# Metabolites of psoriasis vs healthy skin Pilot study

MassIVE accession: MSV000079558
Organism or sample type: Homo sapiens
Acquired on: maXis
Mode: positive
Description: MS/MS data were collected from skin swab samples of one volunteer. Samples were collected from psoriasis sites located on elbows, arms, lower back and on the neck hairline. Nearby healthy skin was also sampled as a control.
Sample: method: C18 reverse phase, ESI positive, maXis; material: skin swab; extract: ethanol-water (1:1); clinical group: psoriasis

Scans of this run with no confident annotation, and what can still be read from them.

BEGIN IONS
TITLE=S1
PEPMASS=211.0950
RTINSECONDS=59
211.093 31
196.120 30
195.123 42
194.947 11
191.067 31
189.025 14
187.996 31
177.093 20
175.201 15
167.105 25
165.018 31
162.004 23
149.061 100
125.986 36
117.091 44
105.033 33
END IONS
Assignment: Neutral losses: CO2 to 167.105. Fragments with one fitting formula: 117.091 C6H13O2+.

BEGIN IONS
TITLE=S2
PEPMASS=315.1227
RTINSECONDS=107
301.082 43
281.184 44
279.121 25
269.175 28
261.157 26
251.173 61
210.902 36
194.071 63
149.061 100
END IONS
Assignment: Ion formula probably C18H19O5+. Another ion of the same compound would help confirm this.

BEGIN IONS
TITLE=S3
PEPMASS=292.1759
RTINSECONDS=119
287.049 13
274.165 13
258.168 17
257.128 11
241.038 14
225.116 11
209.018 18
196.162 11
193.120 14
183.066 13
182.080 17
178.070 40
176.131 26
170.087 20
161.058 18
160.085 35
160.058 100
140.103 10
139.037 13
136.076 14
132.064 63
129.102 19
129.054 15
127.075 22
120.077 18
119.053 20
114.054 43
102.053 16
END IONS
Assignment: Neutral losses: H2O to 274.165. Fragments with one fitting formula: 129.054 C6H9O3+.

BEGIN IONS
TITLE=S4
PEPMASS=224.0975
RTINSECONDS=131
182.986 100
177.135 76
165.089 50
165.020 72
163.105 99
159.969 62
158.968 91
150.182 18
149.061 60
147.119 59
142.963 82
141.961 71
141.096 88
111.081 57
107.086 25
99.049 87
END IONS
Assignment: Not annotated.

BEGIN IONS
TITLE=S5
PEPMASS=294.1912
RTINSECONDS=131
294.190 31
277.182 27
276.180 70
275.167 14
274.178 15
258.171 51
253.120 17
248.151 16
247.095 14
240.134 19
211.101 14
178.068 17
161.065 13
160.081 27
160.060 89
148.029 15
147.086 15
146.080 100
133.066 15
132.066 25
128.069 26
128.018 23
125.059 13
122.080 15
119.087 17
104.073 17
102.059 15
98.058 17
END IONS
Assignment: Neutral losses: H2O to 276.180. Fragments with one fitting formula: 132.066 C5H10NO3+.

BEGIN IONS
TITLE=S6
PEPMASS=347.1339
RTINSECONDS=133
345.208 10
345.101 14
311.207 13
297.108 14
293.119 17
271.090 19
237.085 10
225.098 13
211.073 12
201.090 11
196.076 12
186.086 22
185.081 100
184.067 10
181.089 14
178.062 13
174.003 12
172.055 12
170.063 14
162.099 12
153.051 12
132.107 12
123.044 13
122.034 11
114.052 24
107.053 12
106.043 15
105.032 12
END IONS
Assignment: C15H23O9+; most likely C15H22O9 as [M+H]+. No structure assigned. Some main peaks are unassigned, so the spectrum may be mixed.

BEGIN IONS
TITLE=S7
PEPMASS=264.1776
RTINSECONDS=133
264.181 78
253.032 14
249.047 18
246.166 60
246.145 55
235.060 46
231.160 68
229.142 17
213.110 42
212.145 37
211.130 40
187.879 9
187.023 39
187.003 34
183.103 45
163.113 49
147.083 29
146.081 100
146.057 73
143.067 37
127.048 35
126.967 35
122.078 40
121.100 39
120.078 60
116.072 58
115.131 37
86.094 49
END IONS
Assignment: Neutral losses: H2O to 246.166.

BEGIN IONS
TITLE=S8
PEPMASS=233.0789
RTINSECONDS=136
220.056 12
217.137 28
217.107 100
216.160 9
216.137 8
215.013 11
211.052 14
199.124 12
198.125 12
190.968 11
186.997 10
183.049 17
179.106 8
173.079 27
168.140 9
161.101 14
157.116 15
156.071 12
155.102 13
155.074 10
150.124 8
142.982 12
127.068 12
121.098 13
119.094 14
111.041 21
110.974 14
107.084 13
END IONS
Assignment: Ion formula probably C11H14NaO4+. This scan alone may not settle the call. Some main peaks are unassigned, so the spectrum may be mixed.
